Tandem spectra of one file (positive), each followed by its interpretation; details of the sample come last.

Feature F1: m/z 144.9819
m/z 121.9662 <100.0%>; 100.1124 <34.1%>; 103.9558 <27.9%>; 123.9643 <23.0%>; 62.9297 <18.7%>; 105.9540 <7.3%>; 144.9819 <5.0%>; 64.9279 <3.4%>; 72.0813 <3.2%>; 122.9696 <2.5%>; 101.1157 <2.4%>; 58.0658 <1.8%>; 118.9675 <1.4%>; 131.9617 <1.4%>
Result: Likely inorganic or metal-containing ion. (p = 0.80). RT = 432 s

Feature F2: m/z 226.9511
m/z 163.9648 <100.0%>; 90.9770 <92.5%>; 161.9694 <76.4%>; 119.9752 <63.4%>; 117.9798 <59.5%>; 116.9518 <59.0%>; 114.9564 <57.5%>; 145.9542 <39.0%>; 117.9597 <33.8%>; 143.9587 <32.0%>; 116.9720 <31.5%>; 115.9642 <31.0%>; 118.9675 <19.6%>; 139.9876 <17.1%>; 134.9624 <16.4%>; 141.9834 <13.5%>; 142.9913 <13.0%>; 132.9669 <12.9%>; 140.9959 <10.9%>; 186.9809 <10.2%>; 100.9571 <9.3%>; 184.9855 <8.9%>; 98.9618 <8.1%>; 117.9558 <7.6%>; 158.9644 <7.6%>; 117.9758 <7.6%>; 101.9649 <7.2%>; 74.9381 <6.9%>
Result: Likely inorganic or metal-containing ion. (p = 0.80). RT = 446 s

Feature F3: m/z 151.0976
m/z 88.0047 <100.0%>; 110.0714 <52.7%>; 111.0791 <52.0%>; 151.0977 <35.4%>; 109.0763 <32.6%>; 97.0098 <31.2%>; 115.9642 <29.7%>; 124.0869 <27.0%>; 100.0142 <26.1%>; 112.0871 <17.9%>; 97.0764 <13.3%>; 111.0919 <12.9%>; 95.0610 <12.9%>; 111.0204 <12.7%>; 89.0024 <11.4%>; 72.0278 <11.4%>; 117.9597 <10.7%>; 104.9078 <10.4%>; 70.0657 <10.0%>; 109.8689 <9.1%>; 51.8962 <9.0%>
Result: Composition C7H11N4+; not identified further. A better scan would help confirm this. RT = 452 s

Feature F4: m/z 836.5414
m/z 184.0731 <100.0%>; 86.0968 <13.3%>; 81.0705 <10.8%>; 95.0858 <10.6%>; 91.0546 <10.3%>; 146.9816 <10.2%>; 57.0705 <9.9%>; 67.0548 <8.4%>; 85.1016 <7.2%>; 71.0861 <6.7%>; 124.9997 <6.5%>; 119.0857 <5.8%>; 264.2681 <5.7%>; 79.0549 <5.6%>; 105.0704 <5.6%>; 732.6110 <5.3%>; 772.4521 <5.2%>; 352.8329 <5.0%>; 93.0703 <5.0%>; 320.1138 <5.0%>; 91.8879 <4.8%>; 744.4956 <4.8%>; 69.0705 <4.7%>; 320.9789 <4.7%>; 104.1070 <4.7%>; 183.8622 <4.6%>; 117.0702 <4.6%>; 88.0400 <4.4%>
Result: Best ion formula, uncertain: C46H79NO10P+. Class: Glycerophospholipids. (p = 0.69). RT = 431 s.
Assigned peaks: 744.4956 C43H71NO7P+ (loss of C3H8O3); 320.1138 C16H18NO6+; 264.2681 C18H34N+; 184.0731 C5H15NO4P+; 124.9997 C2H6O4P+; 119.0857 C9H11+; 117.0702 C9H9+; 105.0704 C8H9+; 104.1070 C5H14NO+; 95.0858 C7H11+; 93.0703 C7H9+; 91.0546 C7H7+; 88.0400 C3H6NO2+; 86.0968 C5H12N+; 85.1016 C6H13+; 81.0705 C6H9+; 79.0549 C6H7+; 71.0861 C5H11+; 69.0705 C5H9+; 67.0548 C5H7+; 57.0705 C4H9+

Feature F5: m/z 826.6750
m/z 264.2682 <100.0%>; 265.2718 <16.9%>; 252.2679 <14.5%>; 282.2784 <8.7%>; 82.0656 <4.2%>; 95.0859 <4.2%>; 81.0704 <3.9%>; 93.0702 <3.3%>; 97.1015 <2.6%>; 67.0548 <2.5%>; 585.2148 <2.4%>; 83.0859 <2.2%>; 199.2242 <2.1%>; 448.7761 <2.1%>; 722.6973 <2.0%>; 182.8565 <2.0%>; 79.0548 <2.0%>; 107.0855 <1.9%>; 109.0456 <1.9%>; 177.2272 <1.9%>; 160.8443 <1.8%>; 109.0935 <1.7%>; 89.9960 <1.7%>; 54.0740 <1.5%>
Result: Probably HexCer 42:2;O3, C48H91NO9, as [M+H]+. (p = 0.89). RT = 448 s.
Assigned peaks: 282.2784 C18H36NO+; 264.2682 C18H34N+; 252.2679 C17H34N+; 95.0859 C7H11+; 82.0656 C5H8N+

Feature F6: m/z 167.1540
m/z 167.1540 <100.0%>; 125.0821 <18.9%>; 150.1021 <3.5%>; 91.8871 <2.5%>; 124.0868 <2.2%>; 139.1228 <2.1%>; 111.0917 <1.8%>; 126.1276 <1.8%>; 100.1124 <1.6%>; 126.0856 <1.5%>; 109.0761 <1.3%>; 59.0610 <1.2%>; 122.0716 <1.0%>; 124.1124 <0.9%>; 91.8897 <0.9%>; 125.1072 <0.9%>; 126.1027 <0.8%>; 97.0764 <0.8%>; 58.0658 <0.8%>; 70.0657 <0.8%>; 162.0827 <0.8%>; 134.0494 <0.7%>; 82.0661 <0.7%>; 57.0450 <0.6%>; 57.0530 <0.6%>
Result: Best ion formula, uncertain: C10H19N2+. A better scan would help confirm this. RT = 465 s

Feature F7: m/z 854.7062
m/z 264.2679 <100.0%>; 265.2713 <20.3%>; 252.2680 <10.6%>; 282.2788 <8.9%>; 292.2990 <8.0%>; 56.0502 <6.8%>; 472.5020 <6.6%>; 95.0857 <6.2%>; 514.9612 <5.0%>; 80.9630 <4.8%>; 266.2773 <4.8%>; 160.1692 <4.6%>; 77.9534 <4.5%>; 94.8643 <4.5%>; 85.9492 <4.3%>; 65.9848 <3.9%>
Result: Best ion formula, uncertain: C50H96NO9+. RT = 465 s

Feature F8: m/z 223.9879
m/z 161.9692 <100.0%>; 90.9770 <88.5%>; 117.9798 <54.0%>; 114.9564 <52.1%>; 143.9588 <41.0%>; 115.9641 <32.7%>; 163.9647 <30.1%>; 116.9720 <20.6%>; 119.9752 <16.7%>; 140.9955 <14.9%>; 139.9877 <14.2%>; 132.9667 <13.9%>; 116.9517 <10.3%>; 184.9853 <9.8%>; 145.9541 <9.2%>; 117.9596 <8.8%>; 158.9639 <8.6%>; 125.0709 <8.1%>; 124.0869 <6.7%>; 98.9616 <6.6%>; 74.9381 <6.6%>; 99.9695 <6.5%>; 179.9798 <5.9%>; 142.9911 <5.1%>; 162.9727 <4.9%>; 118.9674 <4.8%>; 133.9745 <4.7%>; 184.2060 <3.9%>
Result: Likely inorganic or metal-containing ion. (p = 0.80). RT = 435 s

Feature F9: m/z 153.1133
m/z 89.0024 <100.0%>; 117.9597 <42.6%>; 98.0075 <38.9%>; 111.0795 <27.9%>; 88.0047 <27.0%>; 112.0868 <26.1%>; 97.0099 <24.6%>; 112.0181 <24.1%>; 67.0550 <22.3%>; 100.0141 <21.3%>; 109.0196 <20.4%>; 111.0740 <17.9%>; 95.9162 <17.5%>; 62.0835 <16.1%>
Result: Best ion formula, uncertain: C7H13N4+. A better scan would help confirm this. Some main peaks are unassigned, so the spectrum may be mixed. RT = 442 s

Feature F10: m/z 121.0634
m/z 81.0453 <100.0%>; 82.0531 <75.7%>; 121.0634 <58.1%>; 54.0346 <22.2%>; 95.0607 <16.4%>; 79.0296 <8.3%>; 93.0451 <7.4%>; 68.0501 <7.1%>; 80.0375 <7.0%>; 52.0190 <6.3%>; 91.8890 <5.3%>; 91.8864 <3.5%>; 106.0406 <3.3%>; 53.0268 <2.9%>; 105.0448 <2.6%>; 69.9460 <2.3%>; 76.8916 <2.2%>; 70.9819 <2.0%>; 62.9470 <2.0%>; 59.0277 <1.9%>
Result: By mass alone: 93.0451 C5H5N2+, 81.0453 C4H5N2+, 79.0296 C4H3N2+, 68.0501 C4H6N+. RT = 456 s

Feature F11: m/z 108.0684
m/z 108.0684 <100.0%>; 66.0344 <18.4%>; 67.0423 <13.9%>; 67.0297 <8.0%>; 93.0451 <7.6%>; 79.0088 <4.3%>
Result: By mass alone: 93.0451 C5H5N2+, 67.0297 C3H3N2+, 66.0344 C4H4N+. RT = 466 s

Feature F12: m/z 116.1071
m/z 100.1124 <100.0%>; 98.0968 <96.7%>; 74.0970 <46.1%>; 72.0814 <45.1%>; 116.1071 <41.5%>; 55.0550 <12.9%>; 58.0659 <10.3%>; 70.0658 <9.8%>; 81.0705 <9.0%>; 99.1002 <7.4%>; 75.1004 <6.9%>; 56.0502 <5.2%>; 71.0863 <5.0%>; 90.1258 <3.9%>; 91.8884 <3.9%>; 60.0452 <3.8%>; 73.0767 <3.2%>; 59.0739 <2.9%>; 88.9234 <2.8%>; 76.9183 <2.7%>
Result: Composition C6H14NO+; not identified further. Class: Organooxygen compounds. (p = 1.00). RT = 456 s.
Assigned peaks: 116.1071 C6H14NO+ precursor; 98.0968 C6H12N+ (loss of H2O); 81.0705 C6H9+ (loss of H2O + NH3); 74.0970 C4H12N+ (loss of C2H2O); 72.0814 C4H10N+ (loss of C2H4O); 71.0863 C5H11+ (loss of CH3NO); 70.0658 C4H8N+ (loss of C2H6O); 58.0659 C3H8N+ (loss of C3H6O); 56.0502 C3H6N+ (loss of C3H8O); 55.0550 C4H7+ (loss of C2H7NO)

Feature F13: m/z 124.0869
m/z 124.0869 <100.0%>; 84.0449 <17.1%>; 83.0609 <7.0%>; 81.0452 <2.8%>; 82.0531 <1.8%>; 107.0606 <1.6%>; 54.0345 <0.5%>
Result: Composition C6H10N3+; not identified further. RT = 447 s

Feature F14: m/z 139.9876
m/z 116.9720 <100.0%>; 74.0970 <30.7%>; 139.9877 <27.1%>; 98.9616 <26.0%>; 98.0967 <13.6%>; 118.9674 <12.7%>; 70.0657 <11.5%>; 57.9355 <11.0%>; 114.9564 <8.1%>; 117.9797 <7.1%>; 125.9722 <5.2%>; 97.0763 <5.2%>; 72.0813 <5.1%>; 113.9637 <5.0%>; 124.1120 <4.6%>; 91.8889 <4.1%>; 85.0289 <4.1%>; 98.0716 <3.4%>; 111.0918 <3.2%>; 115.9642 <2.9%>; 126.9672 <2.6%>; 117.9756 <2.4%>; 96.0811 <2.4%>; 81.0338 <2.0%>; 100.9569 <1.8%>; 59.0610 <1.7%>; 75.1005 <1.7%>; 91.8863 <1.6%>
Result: Likely inorganic or metal-containing ion. (p = 0.80). RT = 432 s

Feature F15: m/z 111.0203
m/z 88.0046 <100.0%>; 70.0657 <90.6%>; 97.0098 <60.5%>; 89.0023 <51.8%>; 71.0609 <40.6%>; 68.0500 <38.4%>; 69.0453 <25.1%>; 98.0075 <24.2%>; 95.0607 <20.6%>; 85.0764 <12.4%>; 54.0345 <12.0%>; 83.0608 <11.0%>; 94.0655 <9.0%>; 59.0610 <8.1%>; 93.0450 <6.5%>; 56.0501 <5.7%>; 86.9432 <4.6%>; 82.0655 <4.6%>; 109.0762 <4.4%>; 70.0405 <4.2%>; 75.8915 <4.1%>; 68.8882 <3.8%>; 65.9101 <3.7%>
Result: No confident match or formula. RT = 467 s

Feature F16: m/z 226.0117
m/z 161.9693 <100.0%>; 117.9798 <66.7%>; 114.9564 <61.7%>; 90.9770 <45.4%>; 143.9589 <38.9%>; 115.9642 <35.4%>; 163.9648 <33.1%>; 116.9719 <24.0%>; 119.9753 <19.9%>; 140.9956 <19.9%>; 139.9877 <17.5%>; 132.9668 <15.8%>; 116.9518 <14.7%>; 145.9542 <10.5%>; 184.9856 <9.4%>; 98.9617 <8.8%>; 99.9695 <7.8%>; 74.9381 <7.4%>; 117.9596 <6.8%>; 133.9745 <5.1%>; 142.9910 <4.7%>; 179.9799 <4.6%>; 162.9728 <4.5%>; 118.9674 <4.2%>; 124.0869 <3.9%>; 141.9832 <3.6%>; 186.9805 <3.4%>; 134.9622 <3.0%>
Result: Likely inorganic or metal-containing ion. (p = 0.80). RT = 446 s

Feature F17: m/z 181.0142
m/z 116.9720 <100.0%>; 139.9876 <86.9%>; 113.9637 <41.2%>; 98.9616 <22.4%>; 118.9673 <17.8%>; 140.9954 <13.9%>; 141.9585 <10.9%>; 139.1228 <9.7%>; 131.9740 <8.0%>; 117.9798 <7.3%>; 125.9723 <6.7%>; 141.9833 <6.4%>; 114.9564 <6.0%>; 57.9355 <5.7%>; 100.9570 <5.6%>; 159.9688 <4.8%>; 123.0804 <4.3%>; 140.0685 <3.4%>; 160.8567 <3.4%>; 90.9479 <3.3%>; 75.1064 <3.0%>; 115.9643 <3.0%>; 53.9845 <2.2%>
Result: Likely inorganic or metal-containing ion. (p = 0.80). RT = 439 s

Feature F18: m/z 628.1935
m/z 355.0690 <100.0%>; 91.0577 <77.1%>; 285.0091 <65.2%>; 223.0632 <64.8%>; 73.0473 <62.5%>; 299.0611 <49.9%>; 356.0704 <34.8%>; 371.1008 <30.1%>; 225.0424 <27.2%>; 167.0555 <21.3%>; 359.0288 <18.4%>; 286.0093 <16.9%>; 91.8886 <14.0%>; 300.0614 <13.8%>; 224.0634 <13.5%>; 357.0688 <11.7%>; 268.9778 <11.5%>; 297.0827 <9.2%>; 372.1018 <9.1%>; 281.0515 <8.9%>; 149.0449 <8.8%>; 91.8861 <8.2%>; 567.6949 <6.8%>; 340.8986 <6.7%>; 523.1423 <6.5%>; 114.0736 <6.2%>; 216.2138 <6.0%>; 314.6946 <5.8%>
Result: Likely siloxane background ion. (p = 0.95). RT = 439 s

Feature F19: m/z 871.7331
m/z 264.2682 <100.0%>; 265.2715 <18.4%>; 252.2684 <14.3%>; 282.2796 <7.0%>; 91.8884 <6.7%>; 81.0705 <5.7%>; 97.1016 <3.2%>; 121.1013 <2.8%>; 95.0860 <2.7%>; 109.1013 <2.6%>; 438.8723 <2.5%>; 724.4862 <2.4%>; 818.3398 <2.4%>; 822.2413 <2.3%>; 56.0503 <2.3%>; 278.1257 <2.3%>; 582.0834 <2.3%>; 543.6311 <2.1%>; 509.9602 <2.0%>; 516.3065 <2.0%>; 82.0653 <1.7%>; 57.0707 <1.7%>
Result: Best ion formula, uncertain: C50H99N2O9+. (p = 0.67). RT = 455 s.
Assigned peaks: 282.2796 C18H36NO+; 264.2682 C18H34N+; 252.2684 C17H34N+; 81.0705 C6H9+

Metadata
Instrument: Q Exactive
Study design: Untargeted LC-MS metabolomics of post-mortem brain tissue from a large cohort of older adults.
Run type: blank
Project: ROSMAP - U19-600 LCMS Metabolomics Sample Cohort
Tags: brain
MassIVE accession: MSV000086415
